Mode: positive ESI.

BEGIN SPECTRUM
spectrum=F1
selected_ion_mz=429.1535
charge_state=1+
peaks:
96.0882	6
98.0593	4
109.1005	10 (C8H13+)
125.0562	4
130.0508	10
137.0559	5 (C6H10NaO2+)
185.0577	6 (C10H10NaO2+)
209.1056	3
245.0764	40 (C12H14NaO4+ loss of C9H12O4)
245.2731	3
271.0932	9 (C14H16NaO4+ loss of C7H10O4)
273.1099	3
293.1140	4
317.0997	80
317.1668	3
318.0999	8
323.1653	4
325.1367	12
341.1722	16
385.1621	100 (C20H26NaO6+ loss of CO2)
386.1667	6
387.1559	3
END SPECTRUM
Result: Tentative composition C21H26NaO8+. This scan alone may not settle the call. Observed at 1.8 min.

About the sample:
Sample origin: Thapsia garganica
Preparation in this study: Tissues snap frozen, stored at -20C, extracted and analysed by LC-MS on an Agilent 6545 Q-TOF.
Data set: Thapsia Chemical Defense
Keywords: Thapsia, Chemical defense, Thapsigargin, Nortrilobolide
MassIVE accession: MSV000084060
